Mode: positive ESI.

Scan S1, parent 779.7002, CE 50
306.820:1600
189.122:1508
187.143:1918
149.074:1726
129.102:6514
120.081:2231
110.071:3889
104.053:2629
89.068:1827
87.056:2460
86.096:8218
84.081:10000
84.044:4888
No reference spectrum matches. Formula: undetermined. Low-mass fragments fit 129.102 C6H13N2O+, 120.081 C8H10N+, 110.071 C5H8N3+, 87.056 C3H7N2O+, 86.096 C5H12N+, 84.081 C5H10N+, 84.044 C4H6NO+. Possible markers: 120.081 (phenylalanine immonium), 110.071 (histidine immonium), 86.096 (leucine or isoleucine immonium). The spectrum may be mixed. It comes off at 15.7 min.

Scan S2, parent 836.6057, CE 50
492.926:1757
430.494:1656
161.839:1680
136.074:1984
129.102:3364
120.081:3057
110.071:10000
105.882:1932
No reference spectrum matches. Formula: undetermined. Low-mass fragments fit 129.102 C6H13N2O+, 120.081 C8H10N+, 110.071 C5H8N3+. Possible markers: 120.081 (phenylalanine immonium), 110.071 (histidine immonium). The spectrum may be mixed. It comes off at 15.8 min.

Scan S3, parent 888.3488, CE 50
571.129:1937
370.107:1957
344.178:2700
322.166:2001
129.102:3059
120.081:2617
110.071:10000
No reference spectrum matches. Formula: undetermined. Low-mass fragments fit 129.102 C6H13N2O+, 120.081 C8H10N+, 110.071 C5H8N3+. Possible markers: 120.081 (phenylalanine immonium), 110.071 (histidine immonium). The spectrum may be mixed. It comes off at 14.9 min.

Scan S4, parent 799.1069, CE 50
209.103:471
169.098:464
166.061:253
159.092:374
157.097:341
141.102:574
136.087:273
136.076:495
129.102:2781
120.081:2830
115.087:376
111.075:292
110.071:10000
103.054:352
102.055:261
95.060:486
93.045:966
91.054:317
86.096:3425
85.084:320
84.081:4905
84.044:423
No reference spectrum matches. Formula: undetermined. Low-mass fragments fit 141.102 C7H13N2O+, 129.102 C6H13N2O+, 120.081 C8H10N+, 110.071 C5H8N3+, 93.045 C5H5N2+, 86.096 C5H12N+, 84.081 C5H10N+. Possible markers: 120.081 (phenylalanine immonium), 110.071 (histidine immonium), 86.096 (leucine or isoleucine immonium). The spectrum may be mixed. It comes off at 15.9 min.

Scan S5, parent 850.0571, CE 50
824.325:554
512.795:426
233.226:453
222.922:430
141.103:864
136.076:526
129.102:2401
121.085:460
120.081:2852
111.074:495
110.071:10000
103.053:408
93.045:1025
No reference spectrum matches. Formula: undetermined. Low-mass fragments fit 129.102 C6H13N2O+, 120.081 C8H10N+, 110.071 C5H8N3+, 93.045 C5H5N2+. Possible markers: 120.081 (phenylalanine immonium), 110.071 (histidine immonium). It comes off at 15.0 min.

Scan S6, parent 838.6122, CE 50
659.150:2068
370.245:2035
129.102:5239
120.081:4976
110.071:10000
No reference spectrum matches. Formula: undetermined. Low-mass fragments fit 129.102 C6H13N2O+, 120.081 C8H10N+, 110.071 C5H8N3+. Possible markers: 120.081 (phenylalanine immonium), 110.071 (histidine immonium). The spectrum may be mixed. It comes off at 15.4 min.

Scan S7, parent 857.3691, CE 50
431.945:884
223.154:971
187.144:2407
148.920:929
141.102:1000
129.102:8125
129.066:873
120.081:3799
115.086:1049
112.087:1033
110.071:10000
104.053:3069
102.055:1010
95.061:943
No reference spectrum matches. Formula: undetermined. Low-mass fragments fit 141.102 C7H13N2O+, 129.102 C6H13N2O+, 129.066 C5H9N2O2+, 115.086 C5H11N2O+, 112.087 C5H10N3+, 110.071 C5H8N3+, 102.055 C4H8NO2+. Possible markers: 110.071 (histidine immonium). The spectrum may be mixed. It comes off at 16.3 min.

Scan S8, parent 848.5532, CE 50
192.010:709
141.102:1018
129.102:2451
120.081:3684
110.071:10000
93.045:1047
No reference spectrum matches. Formula: undetermined. Low-mass fragments fit 141.102 C7H13N2O+, 129.102 C6H13N2O+, 120.081 C8H10N+, 110.071 C5H8N3+, 93.045 C5H5N2+. Possible markers: 120.081 (phenylalanine immonium), 110.071 (histidine immonium). The spectrum may be mixed. It comes off at 15.2 min.

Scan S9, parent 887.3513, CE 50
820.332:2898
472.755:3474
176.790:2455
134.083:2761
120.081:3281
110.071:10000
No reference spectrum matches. Formula: undetermined. Low-mass fragments fit 120.081 C8H10N+, 110.071 C5H8N3+. Possible markers: 120.081 (phenylalanine immonium), 110.071 (histidine immonium). The spectrum may be mixed. It comes off at 14.9 min.

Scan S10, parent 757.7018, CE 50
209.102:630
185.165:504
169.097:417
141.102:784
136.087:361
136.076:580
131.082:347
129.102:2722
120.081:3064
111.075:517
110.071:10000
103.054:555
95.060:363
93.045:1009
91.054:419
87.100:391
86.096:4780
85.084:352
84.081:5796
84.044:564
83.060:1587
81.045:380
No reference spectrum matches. Formula: undetermined. Low-mass fragments fit 141.102 C7H13N2O+, 136.076 C8H10NO+, 129.102 C6H13N2O+, 120.081 C8H10N+, 110.071 C5H8N3+, 103.054 C8H7+, 93.045 C5H5N2+, 86.096 C5H12N+, 84.081 C5H10N+, 84.044 C4H6NO+, 83.060 C4H7N2+. Possible markers: 120.081 (phenylalanine immonium), 110.071 (histidine immonium), 86.096 (leucine or isoleucine immonium). The spectrum may be mixed. It comes off at 15.2 min.

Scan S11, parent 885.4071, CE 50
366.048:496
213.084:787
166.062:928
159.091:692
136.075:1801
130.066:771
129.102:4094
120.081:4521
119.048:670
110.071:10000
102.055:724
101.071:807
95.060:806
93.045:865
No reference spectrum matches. Formula: undetermined. Low-mass fragments fit 159.091 C10H11N2+, 136.075 C8H10NO+, 129.102 C6H13N2O+, 120.081 C8H10N+, 110.071 C5H8N3+, 102.055 C4H8NO2+, 101.071 C4H9N2O+, 95.060 C5H7N2+, 93.045 C5H5N2+. Possible markers: 136.075 (tyrosine immonium), 120.081 (phenylalanine immonium), 110.071 (histidine immonium). The spectrum may be mixed. It comes off at 16.3 min.

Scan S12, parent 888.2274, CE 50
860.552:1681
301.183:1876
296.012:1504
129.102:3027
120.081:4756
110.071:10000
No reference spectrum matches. Formula: undetermined. Low-mass fragments fit 129.102 C6H13N2O+, 120.081 C8H10N+, 110.071 C5H8N3+. Possible markers: 120.081 (phenylalanine immonium), 110.071 (histidine immonium). It comes off at 16.0 min.

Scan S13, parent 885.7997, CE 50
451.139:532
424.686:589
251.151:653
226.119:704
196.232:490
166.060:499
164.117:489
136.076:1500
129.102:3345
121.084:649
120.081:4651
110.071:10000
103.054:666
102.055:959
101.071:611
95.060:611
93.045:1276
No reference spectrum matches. Formula: undetermined. Low-mass fragments fit 136.076 C8H10NO+, 129.102 C6H13N2O+, 120.081 C8H10N+, 110.071 C5H8N3+, 103.054 C8H7+, 102.055 C4H8NO2+, 101.071 C4H9N2O+, 95.060 C5H7N2+, 93.045 C5H5N2+. Possible markers: 136.076 (tyrosine immonium), 120.081 (phenylalanine immonium), 110.071 (histidine immonium). It comes off at 15.7 min.

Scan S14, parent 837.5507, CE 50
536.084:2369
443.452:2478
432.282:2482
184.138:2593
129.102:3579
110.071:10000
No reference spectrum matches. Formula: undetermined. Low-mass fragments fit 129.102 C6H13N2O+, 110.071 C5H8N3+. Possible markers: 110.071 (histidine immonium). The spectrum may be mixed. It comes off at 16.1 min.

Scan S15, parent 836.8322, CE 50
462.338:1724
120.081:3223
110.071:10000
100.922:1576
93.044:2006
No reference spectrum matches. Formula: undetermined. Low-mass fragments fit 120.081 C8H10N+, 110.071 C5H8N3+, 93.044 C5H5N2+. Possible markers: 120.081 (phenylalanine immonium), 110.071 (histidine immonium). The spectrum may be mixed. It comes off at 16.0 min.

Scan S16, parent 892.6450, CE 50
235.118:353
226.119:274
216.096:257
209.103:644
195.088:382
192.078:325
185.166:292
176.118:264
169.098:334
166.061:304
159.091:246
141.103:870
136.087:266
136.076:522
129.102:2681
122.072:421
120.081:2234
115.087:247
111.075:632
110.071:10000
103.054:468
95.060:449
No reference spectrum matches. Formula: undetermined. Low-mass fragments fit 141.103 C7H13N2O+, 136.076 C8H10NO+, 129.102 C6H13N2O+, 120.081 C8H10N+, 110.071 C5H8N3+. Possible markers: 120.081 (phenylalanine immonium), 110.071 (histidine immonium). The spectrum may be mixed. It comes off at 15.0 min.

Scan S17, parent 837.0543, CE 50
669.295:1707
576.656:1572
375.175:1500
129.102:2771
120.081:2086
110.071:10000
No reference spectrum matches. Formula: undetermined. Low-mass fragments fit 129.102 C6H13N2O+, 120.081 C8H10N+, 110.071 C5H8N3+. Possible markers: 120.081 (phenylalanine immonium), 110.071 (histidine immonium). The spectrum may be mixed. It comes off at 16.3 min.

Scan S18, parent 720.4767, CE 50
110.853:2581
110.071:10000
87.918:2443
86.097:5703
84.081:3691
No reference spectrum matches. Formula: undetermined. Low-mass fragments fit 110.071 C5H8N3+, 86.097 C5H12N+, 84.081 C5H10N+. Possible markers: 110.071 (histidine immonium), 86.097 (leucine or isoleucine immonium), 84.081 (lysine or pipecolate immonium). It comes off at 16.2 min.

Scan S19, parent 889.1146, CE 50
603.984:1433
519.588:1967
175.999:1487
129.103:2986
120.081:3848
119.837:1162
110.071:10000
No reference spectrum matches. Formula: undetermined. Low-mass fragments fit 120.081 C8H10N+, 110.071 C5H8N3+. Possible markers: 120.081 (phenylalanine immonium), 110.071 (histidine immonium). The spectrum may be mixed. It comes off at 14.9 min.

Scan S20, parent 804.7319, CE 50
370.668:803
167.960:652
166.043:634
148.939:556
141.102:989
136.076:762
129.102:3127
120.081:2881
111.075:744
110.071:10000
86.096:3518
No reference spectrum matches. Formula: undetermined. Low-mass fragments fit 141.102 C7H13N2O+, 136.076 C8H10NO+, 129.102 C6H13N2O+, 120.081 C8H10N+, 110.071 C5H8N3+, 86.096 C5H12N+. Possible markers: 120.081 (phenylalanine immonium), 110.071 (histidine immonium), 86.096 (leucine or isoleucine immonium). The spectrum may be mixed. It comes off at 15.3 min.

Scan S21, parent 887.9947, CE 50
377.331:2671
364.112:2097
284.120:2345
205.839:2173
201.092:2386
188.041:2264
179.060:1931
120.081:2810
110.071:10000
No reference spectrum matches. Formula: undetermined. Low-mass fragments fit 120.081 C8H10N+, 110.071 C5H8N3+. Possible markers: 120.081 (phenylalanine immonium), 110.071 (histidine immonium). The spectrum may be mixed. It comes off at 15.0 min.

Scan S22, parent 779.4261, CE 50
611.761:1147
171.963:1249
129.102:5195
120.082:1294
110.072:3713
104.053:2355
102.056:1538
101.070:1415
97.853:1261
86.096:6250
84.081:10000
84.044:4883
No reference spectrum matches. Formula: undetermined. Low-mass fragments fit 129.102 C6H13N2O+, 110.072 C5H8N3+, 86.096 C5H12N+, 84.081 C5H10N+, 84.044 C4H6NO+. Possible markers: 110.072 (histidine immonium), 86.096 (leucine or isoleucine immonium), 84.081 (lysine or pipecolate immonium). The spectrum may be mixed. It comes off at 16.0 min.

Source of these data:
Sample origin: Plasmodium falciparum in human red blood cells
Acquired on: Thermo Orbitrap Exploris 240
Material: red blood cells
Strain: PfD7-GFP
Treatment: vehicle (DMSO)
Time: 12 h
Health: infected
Sample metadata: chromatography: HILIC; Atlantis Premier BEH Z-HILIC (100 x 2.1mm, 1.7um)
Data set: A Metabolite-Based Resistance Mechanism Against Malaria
